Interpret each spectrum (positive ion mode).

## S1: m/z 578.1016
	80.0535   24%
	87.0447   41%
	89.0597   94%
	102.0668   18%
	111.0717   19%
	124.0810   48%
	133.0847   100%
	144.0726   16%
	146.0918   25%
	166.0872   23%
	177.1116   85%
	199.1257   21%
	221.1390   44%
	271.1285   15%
Low-mass fragments fit 146.0918 C5H12N3O2+, 89.0597 C4H9O2+, 87.0447 C4H7O2+. Possible markers: 89.0597 (polyethylene glycol unit). RT 4.1 min.

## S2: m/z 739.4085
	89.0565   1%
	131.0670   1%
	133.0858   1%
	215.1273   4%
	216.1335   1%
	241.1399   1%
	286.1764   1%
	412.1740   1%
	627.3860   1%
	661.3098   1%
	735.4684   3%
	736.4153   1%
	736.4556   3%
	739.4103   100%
Ion formula C33H64NaO16+; adduct and structure open. This ion alone may not settle the call. RT 4.0 min.

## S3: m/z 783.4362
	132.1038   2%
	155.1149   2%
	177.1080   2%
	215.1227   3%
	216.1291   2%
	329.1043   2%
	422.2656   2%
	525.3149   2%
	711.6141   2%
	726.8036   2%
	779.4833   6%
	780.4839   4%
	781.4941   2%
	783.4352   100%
Best ion formula, uncertain: C35H68NaO17+. This ion alone may not settle the call. RT 4.1 min.

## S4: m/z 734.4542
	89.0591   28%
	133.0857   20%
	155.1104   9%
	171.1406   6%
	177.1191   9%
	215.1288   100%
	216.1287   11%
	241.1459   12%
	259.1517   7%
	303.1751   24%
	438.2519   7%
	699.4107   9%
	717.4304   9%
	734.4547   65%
Ion formula C33H68NO16+; adduct and structure open. A better scan would help confirm this. Estimated probability 0.93. RT 4.0 min.
Annotated peaks: 89.0591 C4H9O2+; 133.0857 C6H13O3+; 215.1288 C14H17NO+•; 241.1459 C16H19NO+•; 303.1751 C22H23O+; 699.4107 C33H63O15+ (H2O + NH3 lost); 734.4547 C33H68NO16+ precursor

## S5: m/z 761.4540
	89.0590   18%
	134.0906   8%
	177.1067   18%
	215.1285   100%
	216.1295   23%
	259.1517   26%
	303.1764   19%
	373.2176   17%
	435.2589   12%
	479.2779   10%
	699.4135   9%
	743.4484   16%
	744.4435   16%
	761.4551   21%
Ion C35H69O17+, likely [M+H]+ of C35H68O17; structure open. A better scan would help confirm this. Estimated probability 0.87. RT 4.0 min.
Structure candidates for C35H68O17 [M+H]+, most likely first: 0.15 O=C(O)CCCCCCCC(=O)OCCOCCOCCOCCOCCOCCOCCOCCOCCOCCOCCOCCOCCO (in silico); 0.85 none of these
Annotated peaks: 89.0590 C4H9O2+; 215.1285 C11H19O4+; 373.2176 C26H29O2+; 435.2589 C21H39O9+; 699.4135 C33H63O15+ (C2H6O2 lost); 761.4551 C35H69O17+ precursor

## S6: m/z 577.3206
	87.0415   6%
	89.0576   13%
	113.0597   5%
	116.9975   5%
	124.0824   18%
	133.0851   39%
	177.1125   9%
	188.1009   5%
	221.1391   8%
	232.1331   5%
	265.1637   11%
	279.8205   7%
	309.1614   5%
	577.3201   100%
Best ion formula, uncertain: C28H49O12+. A better scan would help confirm this. RT 4.1 min.

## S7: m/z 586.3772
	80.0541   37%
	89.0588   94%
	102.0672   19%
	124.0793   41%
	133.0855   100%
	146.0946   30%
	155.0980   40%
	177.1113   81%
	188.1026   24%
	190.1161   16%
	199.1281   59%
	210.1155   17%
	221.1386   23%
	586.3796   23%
Best ion formula, uncertain: C27H56NO12+. A better scan would help confirm this. RT 4.1 min.

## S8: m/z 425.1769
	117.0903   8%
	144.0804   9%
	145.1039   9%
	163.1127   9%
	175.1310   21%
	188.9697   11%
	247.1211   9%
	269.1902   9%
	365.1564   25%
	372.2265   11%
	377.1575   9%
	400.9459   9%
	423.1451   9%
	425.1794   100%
Precursor loses C2H4O2 to 365.1564. Low-mass fragments fit 144.0804 C10H10N+. RT 4.1 min.

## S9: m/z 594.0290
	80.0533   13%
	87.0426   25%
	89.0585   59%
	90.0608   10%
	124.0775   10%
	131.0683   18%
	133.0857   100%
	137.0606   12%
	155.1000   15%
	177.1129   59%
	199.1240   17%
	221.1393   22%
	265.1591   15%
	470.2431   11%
Low-mass fragments fit 89.0585 C4H9O2+. Possible markers: 89.0585 (polyethylene glycol unit). RT 4.0 min.

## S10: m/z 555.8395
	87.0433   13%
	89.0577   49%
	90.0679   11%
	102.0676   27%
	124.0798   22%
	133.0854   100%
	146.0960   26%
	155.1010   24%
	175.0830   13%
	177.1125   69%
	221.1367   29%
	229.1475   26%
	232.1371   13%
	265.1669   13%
Low-mass fragments fit 146.0960 C10H12N+, 87.0433 C4H7O2+. RT 4.1 min.

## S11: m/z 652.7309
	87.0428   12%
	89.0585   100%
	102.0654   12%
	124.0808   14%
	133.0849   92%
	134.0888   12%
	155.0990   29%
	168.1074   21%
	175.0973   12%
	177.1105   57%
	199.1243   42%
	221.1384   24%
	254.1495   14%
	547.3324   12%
Low-mass fragments fit 102.0654 C3H8N3O+, 89.0585 C4H9O2+. Possible markers: 89.0585 (polyethylene glycol unit). RT 4.0 min.

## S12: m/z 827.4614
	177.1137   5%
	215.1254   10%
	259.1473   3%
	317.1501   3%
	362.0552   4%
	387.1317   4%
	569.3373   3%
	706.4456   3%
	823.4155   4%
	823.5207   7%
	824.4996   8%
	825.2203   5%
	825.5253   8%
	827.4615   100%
Best ion formula, uncertain: C37H72NaO18+. This ion alone may not settle the call. RT 4.1 min.

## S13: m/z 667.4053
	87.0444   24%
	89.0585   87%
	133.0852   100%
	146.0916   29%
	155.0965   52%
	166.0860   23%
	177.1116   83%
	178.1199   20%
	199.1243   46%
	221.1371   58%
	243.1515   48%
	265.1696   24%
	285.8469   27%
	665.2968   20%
Low-mass fragments fit 146.0916 C5H12N3O2+, 89.0585 C4H9O2+, 87.0444 C4H7O2+. Possible markers: 89.0585 (polyethylene glycol unit). RT 4.0 min.

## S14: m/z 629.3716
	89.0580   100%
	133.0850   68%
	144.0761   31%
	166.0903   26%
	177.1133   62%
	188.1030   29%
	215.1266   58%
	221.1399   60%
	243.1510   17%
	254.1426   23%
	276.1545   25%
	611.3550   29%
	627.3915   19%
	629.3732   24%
Best ion formula, uncertain: C29H57O14+. A better scan would help confirm this. RT 4.0 min.

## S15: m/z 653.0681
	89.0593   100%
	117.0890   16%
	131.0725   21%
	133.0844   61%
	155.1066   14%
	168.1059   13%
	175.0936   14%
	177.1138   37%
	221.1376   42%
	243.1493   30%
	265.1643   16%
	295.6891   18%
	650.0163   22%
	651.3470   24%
Low-mass fragments fit 155.1066 C9H15O2+, 89.0593 C4H9O2+. Possible markers: 89.0593 (polyethylene glycol unit). RT 4.0 min.

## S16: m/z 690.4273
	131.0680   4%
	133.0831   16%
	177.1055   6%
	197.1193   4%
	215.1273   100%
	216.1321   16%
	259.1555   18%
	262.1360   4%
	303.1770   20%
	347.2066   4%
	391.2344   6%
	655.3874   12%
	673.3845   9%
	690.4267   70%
Ion C31H64NO15+, likely [M+NH4]+ of C31H60O15; structure open. Estimated probability 0.88. RT 4.0 min.
Structure candidates for C31H60O15 [M+NH4]+, most likely first: 0.19 O=C(O)CCCCCCCC(=O)OCCOCCOCCOCCOCCOCCOCCOCCOCCOCCOCCO (in silico); 0.81 none of these
Annotated peaks: 215.1273 C11H19O4+; 259.1555 C16H21NO2+•; 655.3874 C31H59O14+ (H2O + NH3 lost); 690.4267 C31H64NO15+ precursor

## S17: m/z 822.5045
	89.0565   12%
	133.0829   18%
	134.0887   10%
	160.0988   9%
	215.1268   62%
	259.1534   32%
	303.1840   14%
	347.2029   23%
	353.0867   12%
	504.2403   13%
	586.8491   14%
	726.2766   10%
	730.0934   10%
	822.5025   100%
Best ion formula, uncertain: C37H76NO18+. A better scan would help confirm this. RT 4.1 min.

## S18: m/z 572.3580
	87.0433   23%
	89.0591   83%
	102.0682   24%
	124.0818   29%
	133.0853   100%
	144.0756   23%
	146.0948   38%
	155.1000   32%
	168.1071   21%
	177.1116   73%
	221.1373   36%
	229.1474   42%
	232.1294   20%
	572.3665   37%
Low-mass fragments fit 144.0756 C5H10N3O2+, 89.0591 C4H9O2+, 87.0433 C4H7O2+. Possible markers: 89.0591 (polyethylene glycol unit). RT 4.1 min.

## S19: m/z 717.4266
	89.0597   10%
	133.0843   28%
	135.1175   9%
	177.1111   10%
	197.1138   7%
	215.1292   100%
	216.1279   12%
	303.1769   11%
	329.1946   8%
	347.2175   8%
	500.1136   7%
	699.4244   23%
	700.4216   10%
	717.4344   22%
Best ion formula, uncertain: C33H65O16+. A better scan would help confirm this. RT 4.0 min.

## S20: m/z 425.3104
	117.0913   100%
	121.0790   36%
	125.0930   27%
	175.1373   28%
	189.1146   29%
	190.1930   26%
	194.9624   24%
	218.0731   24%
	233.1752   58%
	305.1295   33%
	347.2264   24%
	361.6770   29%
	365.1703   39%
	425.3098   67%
[M+H]+ of C21H44O8; best candidate, uncertain: PPG (7), CC(O)COC(C)COC(C)COC(C)COC(C)COC(C)COC(C)CO. RT 4.1 min.

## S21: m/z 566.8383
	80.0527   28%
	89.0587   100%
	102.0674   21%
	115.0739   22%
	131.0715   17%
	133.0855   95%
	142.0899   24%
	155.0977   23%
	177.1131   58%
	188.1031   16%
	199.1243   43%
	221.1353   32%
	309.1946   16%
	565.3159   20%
Low-mass fragments fit 89.0587 C4H9O2+. Possible markers: 89.0587 (polyethylene glycol unit). RT 4.1 min.

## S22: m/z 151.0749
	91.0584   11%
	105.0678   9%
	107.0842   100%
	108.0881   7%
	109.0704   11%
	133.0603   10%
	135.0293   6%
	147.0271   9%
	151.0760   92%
Best ion formula, uncertain: C9H11O2+. A better scan would help confirm this. RT 4.0 min.

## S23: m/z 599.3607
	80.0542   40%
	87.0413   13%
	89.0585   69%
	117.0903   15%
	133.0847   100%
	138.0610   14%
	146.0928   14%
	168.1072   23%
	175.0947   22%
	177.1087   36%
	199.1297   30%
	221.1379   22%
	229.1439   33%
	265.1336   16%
Best ion formula, uncertain: C28H55O13+. A better scan would help confirm this. Much of the strong signal is not assigned to this ion. RT 4.2 min.

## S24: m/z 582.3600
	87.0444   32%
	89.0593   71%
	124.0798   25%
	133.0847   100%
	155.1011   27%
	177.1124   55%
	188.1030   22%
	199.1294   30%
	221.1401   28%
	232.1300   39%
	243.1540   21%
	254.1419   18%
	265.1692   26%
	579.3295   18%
Low-mass fragments fit 89.0593 C4H9O2+, 87.0444 C4H7O2+. Possible markers: 89.0593 (polyethylene glycol unit). RT 4.1 min.

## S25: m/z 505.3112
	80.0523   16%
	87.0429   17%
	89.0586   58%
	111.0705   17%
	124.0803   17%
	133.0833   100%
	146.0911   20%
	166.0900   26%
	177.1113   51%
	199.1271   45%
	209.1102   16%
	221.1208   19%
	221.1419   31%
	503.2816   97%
Low-mass fragments fit 146.0911 C5H12N3O2+, 89.0586 C4H9O2+, 87.0429 C4H7O2+. Possible markers: 89.0586 (polyethylene glycol unit). RT 4.1 min.

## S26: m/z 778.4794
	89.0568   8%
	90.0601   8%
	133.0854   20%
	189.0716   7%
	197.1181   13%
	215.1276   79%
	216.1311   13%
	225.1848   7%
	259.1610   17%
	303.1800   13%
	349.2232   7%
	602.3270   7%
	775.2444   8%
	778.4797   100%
Ion C35H72NO17+, likely [M+NH4]+ of C35H68O17; structure open. A better scan would help confirm this. Estimated probability 0.90. RT 4.1 min.
Structure candidates for C35H68O17 [M+NH4]+, most likely first: 0.16 O=C(O)CCCCCCCC(=O)OCCOCCOCCOCCOCCOCCOCCOCCOCCOCCOCCOCCOCCO (in silico); 0.84 none of these
Annotated peaks: 133.0854 C6H13O3+; 197.1181 C11H17O3+; 215.1276 C11H19O4+; 225.1848 C14H25O2+; 303.1800 C15H27O6+; 349.2232 C17H33O7+; 778.4797 C35H72NO17+ precursor

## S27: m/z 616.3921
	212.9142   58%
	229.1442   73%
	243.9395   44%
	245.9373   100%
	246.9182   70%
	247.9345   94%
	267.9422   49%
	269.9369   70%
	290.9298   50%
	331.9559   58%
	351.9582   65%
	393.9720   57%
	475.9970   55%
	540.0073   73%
Best ion formula, uncertain: C28H58NO13+. A better scan would help confirm this. Much of the strong signal is not assigned to this ion. RT 4.2 min.

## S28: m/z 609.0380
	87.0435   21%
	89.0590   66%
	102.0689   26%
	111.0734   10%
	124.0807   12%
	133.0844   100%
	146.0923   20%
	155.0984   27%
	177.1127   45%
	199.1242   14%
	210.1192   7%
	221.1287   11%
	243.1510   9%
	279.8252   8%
Low-mass fragments fit 89.0590 C4H9O2+, 87.0435 C4H7O2+. Possible markers: 89.0590 (polyethylene glycol unit). RT 4.0 min.

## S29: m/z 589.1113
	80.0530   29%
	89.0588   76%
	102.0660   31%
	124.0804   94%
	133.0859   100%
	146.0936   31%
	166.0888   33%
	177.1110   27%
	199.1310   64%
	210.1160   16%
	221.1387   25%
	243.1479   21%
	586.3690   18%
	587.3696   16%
Low-mass fragments fit 133.0859 C6H13O3+, 89.0588 C4H9O2+. Possible markers: 133.0859 (polyethylene glycol unit), 89.0588 (polyethylene glycol unit). RT 4.2 min.

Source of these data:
Organism or sample type: Homo sapiens
Instrument: maXis
Preparation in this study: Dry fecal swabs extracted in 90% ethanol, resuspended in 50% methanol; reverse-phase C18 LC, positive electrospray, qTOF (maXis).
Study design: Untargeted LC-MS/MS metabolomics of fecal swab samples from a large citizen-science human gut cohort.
Material: feces
Clinical group: healthy
Extract: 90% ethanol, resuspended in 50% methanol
Study: AmericanGut3K dataset
Tags: Fecal
